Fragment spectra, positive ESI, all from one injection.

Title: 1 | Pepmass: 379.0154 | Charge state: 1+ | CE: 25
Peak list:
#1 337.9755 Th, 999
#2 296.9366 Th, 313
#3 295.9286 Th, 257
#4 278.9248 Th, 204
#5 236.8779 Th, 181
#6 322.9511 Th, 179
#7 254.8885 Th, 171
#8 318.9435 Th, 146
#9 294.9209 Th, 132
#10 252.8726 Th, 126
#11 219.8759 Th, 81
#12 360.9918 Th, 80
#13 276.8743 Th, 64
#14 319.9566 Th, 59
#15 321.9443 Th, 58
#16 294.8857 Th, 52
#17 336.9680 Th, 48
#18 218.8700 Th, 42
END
Reads as inorganic or metal-containing ion. (p = 0.80). tR 0.1 min.

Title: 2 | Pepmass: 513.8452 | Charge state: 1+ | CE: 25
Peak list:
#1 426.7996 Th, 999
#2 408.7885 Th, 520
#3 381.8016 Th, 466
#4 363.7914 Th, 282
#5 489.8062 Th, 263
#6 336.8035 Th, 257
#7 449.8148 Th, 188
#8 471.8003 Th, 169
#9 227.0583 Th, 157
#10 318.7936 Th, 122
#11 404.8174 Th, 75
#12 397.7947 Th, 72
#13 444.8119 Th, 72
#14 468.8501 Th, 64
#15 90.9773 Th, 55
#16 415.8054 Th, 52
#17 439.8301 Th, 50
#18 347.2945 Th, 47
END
Reads as inorganic or metal-containing ion. (p = 0.80). tR 0.1 min.

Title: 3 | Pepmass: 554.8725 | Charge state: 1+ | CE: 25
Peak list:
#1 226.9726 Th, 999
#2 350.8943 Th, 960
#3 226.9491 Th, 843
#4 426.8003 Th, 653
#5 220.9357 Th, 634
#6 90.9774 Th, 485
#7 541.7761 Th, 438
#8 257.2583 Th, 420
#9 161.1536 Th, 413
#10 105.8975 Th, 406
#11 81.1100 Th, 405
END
Reads as inorganic or metal-containing ion. (p = 0.65). tR 0.1 min.

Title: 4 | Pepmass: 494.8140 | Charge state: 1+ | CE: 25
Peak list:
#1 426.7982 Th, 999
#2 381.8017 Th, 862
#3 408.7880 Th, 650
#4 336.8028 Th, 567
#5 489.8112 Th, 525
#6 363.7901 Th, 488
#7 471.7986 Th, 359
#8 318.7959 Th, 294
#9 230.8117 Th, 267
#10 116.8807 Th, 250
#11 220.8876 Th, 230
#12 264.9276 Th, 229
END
Reads as inorganic or metal-containing ion. (p = 0.80). tR 0.1 min.

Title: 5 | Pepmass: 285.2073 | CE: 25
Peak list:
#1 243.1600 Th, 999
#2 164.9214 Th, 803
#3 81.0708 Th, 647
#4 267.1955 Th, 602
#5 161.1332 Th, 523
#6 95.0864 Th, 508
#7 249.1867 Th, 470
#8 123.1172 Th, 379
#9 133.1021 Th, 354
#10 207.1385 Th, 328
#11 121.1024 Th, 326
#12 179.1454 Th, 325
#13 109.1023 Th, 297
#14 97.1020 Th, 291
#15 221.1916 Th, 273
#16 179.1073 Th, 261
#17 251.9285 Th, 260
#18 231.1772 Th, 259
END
Ion formula C16H29O4+; adduct and structure open. (p = 0.98). tR 0.4 min.
Annotated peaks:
  m/z 81.0708 C6H9+
  m/z 95.0864 C7H11+
  m/z 97.1020 C7H13+
  m/z 109.1023 C8H13+
  m/z 121.1024 C9H13+
  m/z 123.1172 C9H15+
  m/z 133.1021 C10H13+
  m/z 179.1454 C12H19O+
  m/z 221.1916 C15H25O+ (loss of CH2O2 + H2O)
  m/z 231.1772 C16H23O+ (loss of 3 H2O)
  m/z 249.1867 C16H25O2+ (loss of 2 H2O)

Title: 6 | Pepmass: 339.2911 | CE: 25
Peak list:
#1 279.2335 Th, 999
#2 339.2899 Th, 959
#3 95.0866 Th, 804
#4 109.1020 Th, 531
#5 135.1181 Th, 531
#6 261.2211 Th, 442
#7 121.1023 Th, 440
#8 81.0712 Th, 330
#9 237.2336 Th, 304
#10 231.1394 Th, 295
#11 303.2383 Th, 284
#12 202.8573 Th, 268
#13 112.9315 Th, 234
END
Ranked ion formulas (unconfirmed): C21H39O3+ 0.67. Under C21H39O3+: fragment formulas: 279.2335 C18H31O2+, 135.1181 C10H15+, 121.1023 C9H13+, 109.1020 C8H13+, 95.0866 C7H11+, 81.0712 C6H9+. tR 0.4 min.

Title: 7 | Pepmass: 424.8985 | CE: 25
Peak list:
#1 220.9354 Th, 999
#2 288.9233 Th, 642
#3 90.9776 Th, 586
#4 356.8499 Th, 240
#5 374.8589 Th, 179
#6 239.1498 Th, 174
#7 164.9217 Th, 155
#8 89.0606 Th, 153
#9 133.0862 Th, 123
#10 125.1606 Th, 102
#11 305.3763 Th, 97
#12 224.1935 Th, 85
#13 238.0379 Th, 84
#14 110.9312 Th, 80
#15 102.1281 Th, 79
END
By mass alone: 102.1281 C6H16N+, 89.0606 C4H9O2+. tR 0.5 min.

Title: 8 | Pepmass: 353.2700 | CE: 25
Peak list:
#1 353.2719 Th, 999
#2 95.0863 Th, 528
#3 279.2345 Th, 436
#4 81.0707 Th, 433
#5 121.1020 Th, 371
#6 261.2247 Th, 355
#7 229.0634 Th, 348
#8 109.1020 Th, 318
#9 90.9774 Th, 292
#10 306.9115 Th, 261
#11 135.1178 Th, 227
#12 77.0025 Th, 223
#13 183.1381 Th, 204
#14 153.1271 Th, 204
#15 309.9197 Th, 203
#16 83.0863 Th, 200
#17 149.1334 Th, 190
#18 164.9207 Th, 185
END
A weak lead: MG 18:3, C21H36O4, [M+H]+. (p = 0.68). tR 0.7 min.
Annotated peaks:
  m/z 81.0707 C6H9+
  m/z 83.0863 C6H11+
  m/z 95.0863 C7H11+
  m/z 109.1020 C8H13+
  m/z 121.1020 C9H13+
  m/z 135.1178 C10H15+
  m/z 149.1334 C11H17+
  m/z 279.2345 C18H31O2+ (loss of C3H6O2)
  m/z 353.2719 C21H37O4+ (precursor)

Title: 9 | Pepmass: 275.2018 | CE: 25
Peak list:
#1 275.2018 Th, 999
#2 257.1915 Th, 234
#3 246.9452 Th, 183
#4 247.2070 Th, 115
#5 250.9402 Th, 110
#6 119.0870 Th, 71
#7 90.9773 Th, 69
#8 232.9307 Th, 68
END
Best ion formula, uncertain: C18H27O2+. tR 0.8 min.

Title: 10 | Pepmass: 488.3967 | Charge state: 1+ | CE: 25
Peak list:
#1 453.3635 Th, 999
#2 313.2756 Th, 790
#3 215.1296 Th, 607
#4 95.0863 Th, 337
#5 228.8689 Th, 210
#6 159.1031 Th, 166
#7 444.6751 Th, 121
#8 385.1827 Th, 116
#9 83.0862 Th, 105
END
Ion formula C27H54NO6+; adduct and structure open. Class: Glycerolipids. (p = 0.99). tR 0.8 min.
Annotated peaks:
  m/z 83.0862 C6H11+
  m/z 95.0863 C7H11+
  m/z 159.1031 C8H15O3+
  m/z 215.1296 C11H19O4+
  m/z 313.2756 C19H37O3+

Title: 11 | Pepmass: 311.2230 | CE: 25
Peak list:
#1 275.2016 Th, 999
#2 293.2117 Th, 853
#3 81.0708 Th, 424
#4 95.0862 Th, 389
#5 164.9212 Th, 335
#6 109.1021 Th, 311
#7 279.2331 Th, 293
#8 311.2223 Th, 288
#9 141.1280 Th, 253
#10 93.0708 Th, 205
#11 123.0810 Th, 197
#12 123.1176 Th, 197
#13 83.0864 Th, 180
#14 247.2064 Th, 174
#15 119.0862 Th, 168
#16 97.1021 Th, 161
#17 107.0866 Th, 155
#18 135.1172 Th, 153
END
Ion formula C18H31O4+; adduct and structure open. (p = 1.00). tR 0.8 min.
Annotated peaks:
  m/z 81.0708 C6H9+
  m/z 83.0864 C6H11+
  m/z 93.0708 C7H9+
  m/z 95.0862 C7H11+
  m/z 97.1021 C7H13+
  m/z 107.0866 C8H11+
  m/z 109.1021 C8H13+
  m/z 119.0862 C9H11+
  m/z 123.0810 C8H11O+
  m/z 123.1176 C9H15+
  m/z 135.1172 C10H15+
  m/z 141.1280 C9H17O+
  m/z 311.2223 C18H31O4+ (precursor)

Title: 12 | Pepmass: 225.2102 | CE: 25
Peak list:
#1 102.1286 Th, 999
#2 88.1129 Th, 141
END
By mass alone: 102.1286 C6H16N+, 88.1129 C5H14N+. tR 0.9 min.

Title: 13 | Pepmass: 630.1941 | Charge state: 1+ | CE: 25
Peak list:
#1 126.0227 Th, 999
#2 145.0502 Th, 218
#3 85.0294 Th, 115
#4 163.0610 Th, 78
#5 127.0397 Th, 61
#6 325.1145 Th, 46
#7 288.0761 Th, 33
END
By mass alone: 127.0397 C6H7O3+, 85.0294 C4H5O2+. tR 0.9 min.

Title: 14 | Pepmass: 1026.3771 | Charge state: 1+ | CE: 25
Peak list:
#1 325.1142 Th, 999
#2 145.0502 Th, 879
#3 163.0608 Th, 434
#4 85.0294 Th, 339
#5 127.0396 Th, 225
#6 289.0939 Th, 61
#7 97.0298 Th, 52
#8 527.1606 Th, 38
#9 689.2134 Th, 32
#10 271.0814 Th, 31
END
By mass alone: 97.0298 C5H5O2+, 85.0294 C4H5O2+. tR 0.9 min.

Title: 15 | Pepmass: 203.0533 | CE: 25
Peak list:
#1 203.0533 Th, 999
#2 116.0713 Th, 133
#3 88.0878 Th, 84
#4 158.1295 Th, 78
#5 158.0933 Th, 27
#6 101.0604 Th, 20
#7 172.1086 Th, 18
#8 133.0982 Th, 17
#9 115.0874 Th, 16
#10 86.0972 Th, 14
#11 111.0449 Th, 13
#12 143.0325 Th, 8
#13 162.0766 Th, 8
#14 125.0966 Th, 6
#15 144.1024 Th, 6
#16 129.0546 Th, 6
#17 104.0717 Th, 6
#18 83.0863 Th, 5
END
By mass alone: 101.0604 C5H9O2+. tR 1.0 min.

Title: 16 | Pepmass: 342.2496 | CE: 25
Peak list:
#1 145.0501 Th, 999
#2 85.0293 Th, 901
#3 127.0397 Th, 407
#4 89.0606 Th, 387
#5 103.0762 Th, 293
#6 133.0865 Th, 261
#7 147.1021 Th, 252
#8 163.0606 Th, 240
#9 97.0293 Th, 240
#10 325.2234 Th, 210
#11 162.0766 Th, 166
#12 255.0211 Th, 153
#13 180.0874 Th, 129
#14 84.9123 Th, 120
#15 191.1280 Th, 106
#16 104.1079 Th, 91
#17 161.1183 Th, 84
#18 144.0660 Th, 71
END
By mass alone: 127.0397 C6H7O3+, 104.1079 C5H14NO+, 103.0762 C5H11O2+, 97.0293 C5H5O2+, 89.0606 C4H9O2+, 85.0293 C4H5O2+. The spectrum may be mixed. tR 1.0 min.

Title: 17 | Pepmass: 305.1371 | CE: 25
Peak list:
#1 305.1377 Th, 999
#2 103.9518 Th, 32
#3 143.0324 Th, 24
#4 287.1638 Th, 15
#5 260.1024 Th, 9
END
Ion formula C12H26KO6+; adduct and structure open. Another ion of the same compound would help confirm this. tR 1.0 min.

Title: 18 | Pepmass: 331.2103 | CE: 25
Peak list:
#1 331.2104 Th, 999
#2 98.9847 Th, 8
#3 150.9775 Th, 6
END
C15H32NaO6+; most likely C15H32O6 as [M+Na]+. No structure assigned. Class: Organooxygen compounds. Another ion of the same compound would help confirm this. (p = 0.90). tR 1.1 min.

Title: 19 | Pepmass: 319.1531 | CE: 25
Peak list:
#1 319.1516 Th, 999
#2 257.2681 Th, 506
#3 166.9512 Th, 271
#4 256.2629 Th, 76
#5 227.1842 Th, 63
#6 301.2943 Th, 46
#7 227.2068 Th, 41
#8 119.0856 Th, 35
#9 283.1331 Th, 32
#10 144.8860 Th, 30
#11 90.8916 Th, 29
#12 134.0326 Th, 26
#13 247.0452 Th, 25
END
Best ion formula, uncertain: C13H28KO6+. Another ion of the same compound would help confirm this. tR 1.2 min.

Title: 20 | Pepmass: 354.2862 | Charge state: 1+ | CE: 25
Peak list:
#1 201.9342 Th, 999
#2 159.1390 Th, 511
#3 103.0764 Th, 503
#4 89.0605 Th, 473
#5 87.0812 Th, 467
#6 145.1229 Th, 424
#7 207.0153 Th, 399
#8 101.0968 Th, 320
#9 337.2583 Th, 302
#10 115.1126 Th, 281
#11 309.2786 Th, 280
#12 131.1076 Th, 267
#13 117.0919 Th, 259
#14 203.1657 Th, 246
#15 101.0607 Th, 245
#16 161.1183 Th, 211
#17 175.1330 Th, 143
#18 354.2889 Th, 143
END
By mass alone: 131.1076 C7H15O2+, 117.0919 C6H13O2+, 115.1126 C7H15O+, 103.0764 C5H11O2+, 101.0968 C6H13O+, 101.0607 C5H9O2+, 89.0605 C4H9O2+, 87.0812 C5H11O+. tR 1.2 min.

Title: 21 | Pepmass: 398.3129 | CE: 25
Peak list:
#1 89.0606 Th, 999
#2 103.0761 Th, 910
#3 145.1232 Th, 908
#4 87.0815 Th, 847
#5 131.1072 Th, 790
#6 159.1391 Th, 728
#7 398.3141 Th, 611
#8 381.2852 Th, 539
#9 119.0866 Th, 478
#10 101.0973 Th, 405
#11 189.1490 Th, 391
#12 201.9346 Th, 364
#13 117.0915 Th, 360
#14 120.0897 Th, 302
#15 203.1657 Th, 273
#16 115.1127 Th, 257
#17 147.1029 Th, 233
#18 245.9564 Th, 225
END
C19H44NO7+; most likely C19H40O7 as [M+NH4]+. No structure assigned. Class: Organooxygen compounds. (p = 0.90). tR 1.2 min.
Annotated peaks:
  m/z 87.0815 C5H11O+
  m/z 89.0606 C4H9O2+
  m/z 101.0973 C6H13O+
  m/z 103.0761 C5H11O2+
  m/z 115.1127 C7H15O+
  m/z 117.0915 C6H13O2+
  m/z 119.0866 C9H11+
  m/z 131.1072 C7H15O2+
  m/z 145.1232 C8H17O2+
  m/z 147.1029 C7H15O3+
  m/z 159.1391 C9H19O2+
  m/z 203.1657 C11H23O3+
  m/z 398.3141 C19H44NO7+ (precursor)
Structure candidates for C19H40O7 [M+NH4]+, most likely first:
  CCCCOCCOCCOCCOCCOCCOCCOCCC 19%
  not listed 81%

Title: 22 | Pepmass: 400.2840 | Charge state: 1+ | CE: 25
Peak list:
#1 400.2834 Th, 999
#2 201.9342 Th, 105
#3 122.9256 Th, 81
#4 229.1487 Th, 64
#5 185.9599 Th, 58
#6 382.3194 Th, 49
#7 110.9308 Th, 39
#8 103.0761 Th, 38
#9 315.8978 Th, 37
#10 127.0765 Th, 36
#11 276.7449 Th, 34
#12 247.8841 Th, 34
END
Ion formula C20H43KNO4+; adduct and structure open. Another ion of the same compound would help confirm this. tR 1.3 min.

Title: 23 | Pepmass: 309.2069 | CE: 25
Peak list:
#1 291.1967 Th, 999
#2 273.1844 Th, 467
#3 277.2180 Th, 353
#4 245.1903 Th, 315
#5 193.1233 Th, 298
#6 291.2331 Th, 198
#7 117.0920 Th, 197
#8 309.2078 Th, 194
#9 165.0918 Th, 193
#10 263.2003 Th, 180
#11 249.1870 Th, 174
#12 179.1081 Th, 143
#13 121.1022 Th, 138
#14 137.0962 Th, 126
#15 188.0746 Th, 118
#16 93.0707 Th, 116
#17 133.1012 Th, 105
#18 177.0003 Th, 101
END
Ion formula C18H29O4+; adduct and structure open. tR 1.3 min.

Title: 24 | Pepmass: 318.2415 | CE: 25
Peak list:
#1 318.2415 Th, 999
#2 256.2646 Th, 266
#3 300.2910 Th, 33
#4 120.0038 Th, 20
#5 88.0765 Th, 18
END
Ion formula C18H33NNaO2+; adduct and structure open. Another ion of the same compound would help confirm this. The spectrum may be mixed. tR 1.5 min.

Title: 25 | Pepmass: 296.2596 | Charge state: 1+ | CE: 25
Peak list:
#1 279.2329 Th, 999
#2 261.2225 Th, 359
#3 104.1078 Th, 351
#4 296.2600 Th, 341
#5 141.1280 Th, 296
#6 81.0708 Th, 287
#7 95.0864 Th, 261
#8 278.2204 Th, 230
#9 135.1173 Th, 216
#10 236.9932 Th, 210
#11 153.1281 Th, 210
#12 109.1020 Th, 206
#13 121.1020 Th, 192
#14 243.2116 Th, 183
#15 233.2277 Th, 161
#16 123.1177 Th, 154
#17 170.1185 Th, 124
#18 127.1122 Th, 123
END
Ion formula C18H34NO2+; adduct and structure open. (p = 1.00). tR 1.5 min.
Annotated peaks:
  m/z 81.0708 C6H9+
  m/z 95.0864 C7H11+
  m/z 109.1020 C8H13+
  m/z 121.1020 C9H13+
  m/z 123.1177 C9H15+
  m/z 127.1122 C8H15O+
  m/z 135.1173 C10H15+
  m/z 141.1280 C9H17O+
  m/z 153.1281 C10H17O+
  m/z 170.1185 C9H16NO2+
  m/z 233.2277 C17H29+ (loss of CH5NO2)
  m/z 261.2225 C18H29O+ (loss of H2O + NH3)
  m/z 296.2600 C18H34NO2+ (precursor)

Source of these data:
Sample origin: Mus musculus
MS platform: Thermo Q Exactive Plus Orbitrap
Run details: genotype: LBP overexpression knock-in (LBP KI/KI); time: 16 weeks; treatment: normal diet; method: positive mode, reversed phase C18; material: liver; chromatography: Reversed phase; ACQUITY UPLC CSH C18 (100 x 2.1mm,1.7um)
Study: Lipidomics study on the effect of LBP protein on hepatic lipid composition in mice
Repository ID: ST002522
